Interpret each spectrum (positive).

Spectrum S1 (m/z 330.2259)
88.0752,42 "C4H10NO+"
99.0434,33 "C5H7O2+"
109.0642,34 "C7H9O+"
109.1005,37 "C8H13+"
125.0954,26 "C8H13O+"
130.0491,87 "C5H8NO3+"
165.0905,31 "C10H13O2+"
209.1165,29
249.1470,42 "C15H21O3+"
254.2088,34
267.1576,100 "C15H23O4+"
271.1425,58
277.1422,89
295.1525,61
299.1380,53
307.0428,57
312.2509,81
325.0530,45
Annotation: Tentative composition C17H32NO5+. (p = 0.65). RT 4.9 min.

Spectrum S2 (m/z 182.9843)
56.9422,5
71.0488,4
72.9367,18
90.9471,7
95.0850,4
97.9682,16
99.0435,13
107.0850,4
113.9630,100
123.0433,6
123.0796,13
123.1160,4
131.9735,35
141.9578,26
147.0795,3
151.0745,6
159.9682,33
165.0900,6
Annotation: Likely inorganic or metal-containing ion. (p = 0.80). RT 4.9 min.

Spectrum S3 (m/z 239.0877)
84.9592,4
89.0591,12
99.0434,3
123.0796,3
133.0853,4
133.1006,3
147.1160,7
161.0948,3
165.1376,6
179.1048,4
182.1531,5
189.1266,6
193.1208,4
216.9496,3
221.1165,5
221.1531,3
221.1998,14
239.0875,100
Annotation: Tentative composition C10H16NaO5+. This ion alone may not settle the call. RT 4.9 min.

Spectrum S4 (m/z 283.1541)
72.0440,32 "C3H6NO+"
89.0704,15 "C3H9N2O+"
145.0388,8 "C8H5N2O+"
147.0912,3
183.1011,2
190.0964,16 "C10H12N3O+"
195.0908,6 "C13H11N2+"
208.1446,3
238.0961,100 "C14H12N3O+"
265.1421,3
283.1521,77 "C16H19N4O+ precursor"
Annotation: C16H19N4O+; most likely C16H18N4O as [M+H]+. No structure assigned. Class: Benzene and substituted derivatives. (p = 0.87). RT 5.0 min.
Chance of each structure for C16H18N4O [M+H]+: CN(C)C(=O)NC(=Nc1ccccc1)Nc1ccccc1 (in silico): 0.19 | not listed: 0.81

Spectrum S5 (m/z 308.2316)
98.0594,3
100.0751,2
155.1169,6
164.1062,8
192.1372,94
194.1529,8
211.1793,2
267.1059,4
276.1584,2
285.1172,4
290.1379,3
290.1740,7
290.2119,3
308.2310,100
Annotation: Low-mass fragments fit 164.1062 C10H14NO+, 155.1169 C8H15N2O+. Ranked ion formulas (unconfirmed): C17H30N3O2+, score 0.46. RT 5.0 min.

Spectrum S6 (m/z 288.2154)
70.0648,6
90.9760,20
99.0434,19 "C5H7O2+"
107.0850,7 "C8H11+"
109.0645,10 "C7H9O+"
109.1006,11 "C8H13+"
123.0797,6 "C8H11O+"
165.1266,9
167.1055,15
183.1373,12 "C11H19O2+"
207.1367,10 "C13H19O2+"
220.9335,5
225.1472,100 "C13H21O3+"
235.1314,8
237.9066,7
253.1051,7
253.1421,7
260.0893,11
Annotation: C15H30NO4+; most likely C15H26O4 as [M+NH4]+. No structure assigned. (p = 0.81). RT 5.0 min.

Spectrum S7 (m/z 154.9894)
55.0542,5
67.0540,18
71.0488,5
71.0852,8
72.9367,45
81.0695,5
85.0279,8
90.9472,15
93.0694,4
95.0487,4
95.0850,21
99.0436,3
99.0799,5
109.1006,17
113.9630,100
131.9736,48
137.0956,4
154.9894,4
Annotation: Likely inorganic or metal-containing ion. (p = 0.80). RT 5.0 min.

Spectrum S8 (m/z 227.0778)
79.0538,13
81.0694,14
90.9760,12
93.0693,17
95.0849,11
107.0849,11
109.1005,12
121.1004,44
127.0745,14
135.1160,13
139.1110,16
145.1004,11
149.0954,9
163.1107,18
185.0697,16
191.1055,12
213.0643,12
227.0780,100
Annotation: Tentative composition C11H12N2NaO2+. This ion alone may not settle the call. RT 5.0 min.

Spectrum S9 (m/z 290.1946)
72.0598,100
98.0595,14 "C5H8NO+"
102.0546,52 "C4H8NO2+"
109.1004,15 "C8H13+"
138.0540,29 "C7H8NO2+"
149.0952,14 "C10H13O+"
184.1322,42 "C10H18NO2+"
191.1057,66 "C12H15O2+"
198.1472,45 "C11H20NO2+"
208.1318,30 "C12H18NO2+"
223.1310,26 "C13H19O3+"
227.1263,25 "C12H19O4+"
237.1464,31 "C14H21O3+"
240.1576,78 "C13H22NO3+"
249.0855,74
272.1266,26
272.1627,33
272.1990,29
Annotation: C14H28NO5+; most likely C14H27NO5 as [M+H]+. No structure assigned. A better scan would help confirm this. (p = 0.82). RT 5.1 min.

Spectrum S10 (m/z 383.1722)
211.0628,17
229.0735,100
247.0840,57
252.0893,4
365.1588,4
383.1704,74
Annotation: Not annotated. RT 5.1 min.

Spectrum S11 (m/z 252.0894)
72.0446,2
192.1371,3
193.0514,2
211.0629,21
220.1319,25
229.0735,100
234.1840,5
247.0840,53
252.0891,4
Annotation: Likely metal adduct ion. (p = 0.65). RT 5.1 min.

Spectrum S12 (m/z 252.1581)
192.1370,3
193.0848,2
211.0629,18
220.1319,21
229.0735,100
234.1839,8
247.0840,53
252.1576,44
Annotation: Tentative composition C14H22NO3+. This ion alone may not settle the call. Much of the strong signal is not assigned to this ion. RT 5.1 min.

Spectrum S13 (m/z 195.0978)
89.0592,71 "C4H9O2+"
93.0694,35 "C7H9+"
107.0849,32 "C8H11+"
121.0640,14 "C8H9O+"
121.1005,19 "C9H13+"
126.0906,22
133.0852,14 "C6H13O3+"
135.0798,100 "C9H11O+"
135.1161,16
136.0468,14
137.0955,14 "C9H13O+"
138.0655,23
149.0953,21
153.0900,17 "C9H13O2+"
163.0737,23
167.1055,19
177.0896,15
195.0991,55 "C9H16NaO3+ precursor"
Annotation: Tentative composition C9H16NaO3+. (p = 0.65). RT 5.2 min.

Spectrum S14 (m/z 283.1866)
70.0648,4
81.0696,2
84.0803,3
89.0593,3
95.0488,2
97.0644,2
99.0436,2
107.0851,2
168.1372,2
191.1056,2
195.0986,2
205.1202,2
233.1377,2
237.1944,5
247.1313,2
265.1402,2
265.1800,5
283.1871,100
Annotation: Low-mass fragments fit 89.0593 C4H9O2+, 81.0696 C6H9+, 70.0648 C4H8N+. RT 5.2 min.

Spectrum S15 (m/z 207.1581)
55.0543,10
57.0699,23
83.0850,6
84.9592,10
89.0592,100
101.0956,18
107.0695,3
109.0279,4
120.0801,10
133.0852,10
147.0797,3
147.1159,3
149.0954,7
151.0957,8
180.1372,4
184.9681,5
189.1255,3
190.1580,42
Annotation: Low-mass fragments fit 151.0957 C6H15O4+, 133.0852 C6H13O3+, 120.0801 C8H10N+, 101.0956 C6H13O+, 89.0592 C4H9O2+, 57.0699 C4H9+. RT 5.2 min.

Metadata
Source given for the study: environmental samples
Preparation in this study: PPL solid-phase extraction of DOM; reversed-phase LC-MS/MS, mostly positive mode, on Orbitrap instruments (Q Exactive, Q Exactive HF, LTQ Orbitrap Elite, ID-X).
Extract: PPL solid-phase extraction
Method: laboratory 30
Material: algae extract
Data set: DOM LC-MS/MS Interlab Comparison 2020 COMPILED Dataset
